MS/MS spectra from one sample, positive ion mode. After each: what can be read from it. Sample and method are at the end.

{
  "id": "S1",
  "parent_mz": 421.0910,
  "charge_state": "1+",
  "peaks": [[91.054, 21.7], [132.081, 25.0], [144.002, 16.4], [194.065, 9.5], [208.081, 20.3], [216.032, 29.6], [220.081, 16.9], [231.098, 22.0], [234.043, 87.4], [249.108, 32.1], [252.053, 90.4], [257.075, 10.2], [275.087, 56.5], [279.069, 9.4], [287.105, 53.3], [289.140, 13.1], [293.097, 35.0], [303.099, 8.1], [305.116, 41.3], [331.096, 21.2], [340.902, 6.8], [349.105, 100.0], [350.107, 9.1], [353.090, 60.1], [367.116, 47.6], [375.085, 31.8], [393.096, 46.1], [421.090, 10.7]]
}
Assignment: Losses from the precursor: CO to 393.096, CH2O2 to 375.085. Low-mass fragments fit 132.081 C9H10N+, 91.054 C7H7+. Possible markers: 91.054 (benzyl or tropylium). Candidate ion formulas, none certain: C15H21N2O10S+ (95% of fragment height). Elutes at 98 s.

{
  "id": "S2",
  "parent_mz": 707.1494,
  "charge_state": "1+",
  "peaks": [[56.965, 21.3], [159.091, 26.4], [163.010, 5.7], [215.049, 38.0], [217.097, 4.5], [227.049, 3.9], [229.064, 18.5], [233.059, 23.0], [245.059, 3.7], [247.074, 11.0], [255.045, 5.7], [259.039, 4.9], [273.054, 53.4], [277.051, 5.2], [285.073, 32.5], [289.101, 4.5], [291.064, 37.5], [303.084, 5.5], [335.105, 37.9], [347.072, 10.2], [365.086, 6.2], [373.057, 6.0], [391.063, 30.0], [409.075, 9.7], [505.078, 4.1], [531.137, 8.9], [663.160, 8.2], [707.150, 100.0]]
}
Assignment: Losses from the precursor: CO2 to 663.160. Low-mass fragments fit 159.091 C10H11N2+. Possible markers: 159.091 (tryptophan immonium). Elutes at 73 s.

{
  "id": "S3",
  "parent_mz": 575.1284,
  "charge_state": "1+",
  "peaks": [[54.046, 4.0], [70.065, 11.1, "C4H8N+"], [74.024, 9.7, "C2H4NO2+"], [91.054, 11.3, "C7H7+"], [114.037, 12.9, "C5H8NS+"], [116.070, 10.3, "C5H10NO2+"], [117.834, 4.6], [120.011, 23.3, "C3H6NO2S+"], [120.081, 8.5, "C8H10N+"], [122.027, 24.5, "C3H8NO2S+"], [148.075, 14.5, "C9H10NO+"], [151.983, 45.5], [160.042, 32.6, "C6H10NO2S+"], [161.844, 4.3], [176.070, 34.9, "C10H10NO2+"], [177.033, 12.3], [177.998, 8.1], [188.016, 5.5], [195.025, 11.2], [217.064, 41.6], [220.043, 23.9, "C11H10NO2S+"], [223.020, 7.1], [241.031, 90.0], [335.106, 13.0], [379.660, 4.8], [416.093, 100.0, "C16H22N3O6S2+"], [554.765, 5.2], [575.125, 34.2, "C22H31N4O8S3+ (precursor)"]]
}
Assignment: Likely CC1(C)SC(C(NC(=O)Cc2ccccc2)C(=O)NC(CSSCC(N)C(=O)O)C(=O)O)NC1C(=O)O or a close isomer (C22H30N4O8S3, [M+H]+). Likely class: Carboxylic acids and derivatives. Elutes at 85 s.
Structure candidates for C22H30N4O8S3 [M+H]+, most likely first: CC1(C)SC(C(NC(=O)Cc2ccccc2)C(=O)NC(CSSCC(N)C(=O)O)C(=O)O)NC1C(=O)O 0.76; other 0.24

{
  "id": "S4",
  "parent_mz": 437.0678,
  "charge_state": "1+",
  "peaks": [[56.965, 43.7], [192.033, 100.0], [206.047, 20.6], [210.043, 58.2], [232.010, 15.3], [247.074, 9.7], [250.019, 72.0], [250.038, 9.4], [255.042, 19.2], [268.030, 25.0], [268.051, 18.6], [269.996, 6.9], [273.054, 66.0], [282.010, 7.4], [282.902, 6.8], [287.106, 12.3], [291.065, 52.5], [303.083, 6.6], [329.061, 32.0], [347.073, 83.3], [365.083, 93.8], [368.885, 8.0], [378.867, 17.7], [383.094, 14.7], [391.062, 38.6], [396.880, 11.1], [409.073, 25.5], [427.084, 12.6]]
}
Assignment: Losses from the precursor: CO to 409.073, CH2O2 to 391.062. Candidate ion formulas, none certain: C15H21N2O9S2+ (85% of fragment height). The first would be C15H20N2O9S2 as [M+H]+. If C15H21N2O9S2+: assigned ions: 409.073 C14H21N2O8S2+, 391.062 C14H19N2O7S2+, 365.083 C13H21N2O6S2+, 347.073 C13H19N2O5S2+, 303.083 C12H19N2O3S2+, 291.065 C10H15N2O6S+, 287.106 C12H19N2O4S+, 282.010 C8H12NO6S2+, 273.054 C10H13N2O5S+, 268.030 C8H14NO5S2+, 255.042 C10H11N2O4S+, 250.038 C8H12NO6S+, 247.074 C9H15N2O4S+, 232.010 C8H10NO3S2+, 210.043 C6H12NO5S+, 192.033 C6H10NO4S+. Elutes at 97 s.

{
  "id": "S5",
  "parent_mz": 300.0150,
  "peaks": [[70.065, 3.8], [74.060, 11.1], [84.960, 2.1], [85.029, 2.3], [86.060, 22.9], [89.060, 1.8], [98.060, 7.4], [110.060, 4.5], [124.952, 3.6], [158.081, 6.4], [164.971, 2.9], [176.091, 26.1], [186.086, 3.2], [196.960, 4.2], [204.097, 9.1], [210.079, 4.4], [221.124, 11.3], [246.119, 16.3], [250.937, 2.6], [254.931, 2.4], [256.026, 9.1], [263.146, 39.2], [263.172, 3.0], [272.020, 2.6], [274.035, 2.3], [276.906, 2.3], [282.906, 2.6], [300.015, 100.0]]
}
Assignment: Losses from the precursor: CO2 to 256.026. Low-mass fragments fit 98.060 C5H8NO+, 86.060 C4H8NO+, 85.029 C4H5O2+, 74.060 C3H8NO+, 70.065 C4H8N+. Elutes at 72 s.

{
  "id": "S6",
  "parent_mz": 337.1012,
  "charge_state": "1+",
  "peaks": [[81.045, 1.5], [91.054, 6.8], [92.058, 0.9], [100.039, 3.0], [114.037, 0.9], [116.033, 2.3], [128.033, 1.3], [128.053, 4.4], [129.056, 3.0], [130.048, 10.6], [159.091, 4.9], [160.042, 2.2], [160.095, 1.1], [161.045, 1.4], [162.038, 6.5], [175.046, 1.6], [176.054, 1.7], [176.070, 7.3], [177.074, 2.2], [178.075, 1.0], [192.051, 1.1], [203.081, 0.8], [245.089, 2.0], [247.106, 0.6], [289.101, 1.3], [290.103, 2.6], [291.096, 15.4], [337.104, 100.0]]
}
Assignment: Losses from the precursor: CH2O2 to 291.096. Low-mass fragments fit 159.091 C10H11N2+, 100.039 C4H6NO2+, 91.054 C7H7+, 81.045 C4H5N2+. Possible markers: 159.091 (tryptophan immonium), 91.054 (benzyl or tropylium). Elutes at 73 s.

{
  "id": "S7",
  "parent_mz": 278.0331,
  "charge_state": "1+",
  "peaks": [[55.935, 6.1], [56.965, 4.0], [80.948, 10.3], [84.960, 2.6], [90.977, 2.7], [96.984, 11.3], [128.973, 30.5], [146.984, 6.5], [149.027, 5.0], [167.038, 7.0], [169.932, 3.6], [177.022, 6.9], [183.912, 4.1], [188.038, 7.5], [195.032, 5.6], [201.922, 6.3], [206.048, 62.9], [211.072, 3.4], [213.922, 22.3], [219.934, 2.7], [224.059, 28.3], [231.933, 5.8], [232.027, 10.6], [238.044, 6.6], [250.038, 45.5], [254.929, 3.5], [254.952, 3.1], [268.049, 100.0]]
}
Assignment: Losses from the precursor: CO to 250.038, CH2O2 to 232.027. Elutes at 72 s.

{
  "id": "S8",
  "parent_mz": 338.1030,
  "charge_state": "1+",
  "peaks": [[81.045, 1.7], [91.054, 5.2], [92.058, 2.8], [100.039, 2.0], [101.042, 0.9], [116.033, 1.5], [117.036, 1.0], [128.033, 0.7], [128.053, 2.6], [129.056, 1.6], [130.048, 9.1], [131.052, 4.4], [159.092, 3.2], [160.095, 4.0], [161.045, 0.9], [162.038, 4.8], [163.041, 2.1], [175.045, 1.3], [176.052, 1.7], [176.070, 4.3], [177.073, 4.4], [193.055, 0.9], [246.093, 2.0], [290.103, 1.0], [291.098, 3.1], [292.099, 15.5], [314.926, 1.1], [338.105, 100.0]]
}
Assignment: Losses from the precursor: C6H10O5 to 176.052. Low-mass fragments fit 159.092 C10H11N2+, 100.039 C4H6NO2+, 91.054 C7H7+, 81.045 C4H5N2+. Possible markers: 159.092 (tryptophan immonium), 91.054 (benzyl or tropylium). Elutes at 73 s.

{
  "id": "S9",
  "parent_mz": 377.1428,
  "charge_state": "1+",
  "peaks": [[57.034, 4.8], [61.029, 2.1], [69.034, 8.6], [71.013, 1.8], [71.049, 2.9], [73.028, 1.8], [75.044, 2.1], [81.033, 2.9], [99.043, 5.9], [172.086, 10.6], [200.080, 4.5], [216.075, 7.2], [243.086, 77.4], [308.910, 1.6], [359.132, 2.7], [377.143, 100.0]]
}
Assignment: Low-mass fragments fit 99.043 C5H7O2+, 69.034 C4H5O+, 57.034 C3H5O+. Elutes at 67 s.

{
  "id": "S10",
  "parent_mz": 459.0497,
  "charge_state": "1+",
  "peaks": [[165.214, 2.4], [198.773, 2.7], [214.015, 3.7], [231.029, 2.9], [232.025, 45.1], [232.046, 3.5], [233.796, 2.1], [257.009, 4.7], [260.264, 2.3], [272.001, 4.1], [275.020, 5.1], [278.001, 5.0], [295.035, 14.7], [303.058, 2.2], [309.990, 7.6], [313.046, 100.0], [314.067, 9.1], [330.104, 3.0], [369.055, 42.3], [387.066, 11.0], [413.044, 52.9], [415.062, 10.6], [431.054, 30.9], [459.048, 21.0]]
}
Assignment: Losses from the precursor: CO to 431.054, CH2O2 to 413.044. Elutes at 97 s.

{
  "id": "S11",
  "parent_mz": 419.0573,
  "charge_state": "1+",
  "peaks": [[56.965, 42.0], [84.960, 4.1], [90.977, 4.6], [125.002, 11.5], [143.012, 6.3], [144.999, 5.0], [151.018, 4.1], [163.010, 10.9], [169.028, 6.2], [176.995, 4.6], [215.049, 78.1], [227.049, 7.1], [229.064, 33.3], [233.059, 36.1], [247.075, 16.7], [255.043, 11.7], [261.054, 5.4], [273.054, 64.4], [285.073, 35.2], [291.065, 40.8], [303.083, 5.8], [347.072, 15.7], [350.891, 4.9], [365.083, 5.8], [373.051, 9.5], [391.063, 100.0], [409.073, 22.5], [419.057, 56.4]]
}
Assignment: Losses from the precursor: CO to 391.063. Candidate ion formulas, none certain: C23H15O6S+ (79% of fragment height). If C23H15O6S+: fragments: 391.063 C22H15O5S+, 373.051 C22H13O4S+, 347.072 C21H15O3S+, 303.083 C20H15OS+, 291.065 C18H11O4+, 285.073 C20H13S+, 261.054 C17H9O3+, 247.075 C17H11O2+, 233.059 C16H9O2+, 229.064 C17H9O+. Elutes at 72 s.

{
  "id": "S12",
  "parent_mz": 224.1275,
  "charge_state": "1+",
  "peaks": [[72.938, 2.5], [90.977, 2.8], [113.963, 13.3], [131.974, 4.9], [134.060, 21.8, "C8H8NO+"], [141.958, 6.6], [152.070, 100.0, "C8H10NO2+"], [155.974, 5.0], [159.969, 13.3], [160.929, 2.1], [177.956, 3.9], [182.902, 3.1], [200.972, 4.3], [224.126, 6.2, "C12H18NO3+ (precursor)"]]
}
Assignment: Ion formula probably C12H18NO3+. Elutes at 88 s.

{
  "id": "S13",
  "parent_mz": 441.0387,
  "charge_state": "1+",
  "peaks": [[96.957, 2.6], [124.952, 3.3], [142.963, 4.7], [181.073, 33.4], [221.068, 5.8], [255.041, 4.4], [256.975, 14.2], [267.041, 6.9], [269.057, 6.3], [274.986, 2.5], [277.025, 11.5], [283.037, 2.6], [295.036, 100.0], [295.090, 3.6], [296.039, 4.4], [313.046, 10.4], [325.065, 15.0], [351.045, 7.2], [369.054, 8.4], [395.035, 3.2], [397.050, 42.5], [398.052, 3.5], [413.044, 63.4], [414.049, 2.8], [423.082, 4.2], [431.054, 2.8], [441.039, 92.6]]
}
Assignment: Losses from the precursor: CO to 413.044, CO2 to 397.050. Candidate ion formulas, none certain: C15H18N2NaO8S2+ (89% of fragment height). Elutes at 73 s.

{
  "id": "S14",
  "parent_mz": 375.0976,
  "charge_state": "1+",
  "peaks": [[70.065, 2.4], [90.977, 5.9], [113.107, 2.6], [116.070, 6.8, "C5H10NO2+"], [120.080, 2.5], [199.084, 3.1], [216.063, 2.4], [253.130, 100.0, "C14H18N2NaO+"], [254.133, 4.0], [331.108, 77.2, "C15H20N2NaO3S+"], [332.110, 3.6], [375.098, 16.2, "C16H20N2NaO5S+ (precursor)"]]
}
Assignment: Tentatively Benzylpenicilloic acid, CC1(C)SC(C(NC(=O)Cc2ccccc2)C(=O)O)NC1C(=O)O (C16H20N2O5S, [M+Na]+). Elutes at 97 s.
Structure candidates for C16H20N2O5S [M+Na]+, most likely first: Benzylpenicilloic acid, CC1(C)SC(C(NC(=O)Cc2ccccc2)C(=O)O)NC1C(=O)O 0.53; CC(C)(S)C(NC=C(NC(=O)Cc1ccccc1)C(=O)O)C(=O)O 0.10; CC1(C)C(C(=O)O)N2C(=O)C(NC(=O)Cc3ccccc3)C2[SH]1O 0.05; other 0.32

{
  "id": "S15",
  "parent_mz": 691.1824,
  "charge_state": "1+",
  "peaks": [[52.083, 2.5], [60.010, 2.1], [84.015, 2.4], [164.842, 2.9], [181.073, 20.5], [182.025, 5.2], [198.053, 3.8], [213.139, 5.8], [217.081, 2.7], [239.079, 11.9], [275.086, 3.8], [313.097, 4.0], [335.106, 11.8, "C24H15O2+"], [344.656, 2.6], [357.087, 100.0], [358.091, 5.2], [526.348, 3.0], [570.035, 3.1]]
}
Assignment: Ion formula probably C30H36NaO17+. Elutes at 74 s.

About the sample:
Preparation in this study: Cell extracts analysed by UPLC (ACQUITY I-Class) coupled to Q Exactive HRMS/MS in positive ionisation mode; apolar metabolites focused.
Material: cancer cell extract
Run type: medium control
Method: positive mode LC-MS, Q Exactive
Study: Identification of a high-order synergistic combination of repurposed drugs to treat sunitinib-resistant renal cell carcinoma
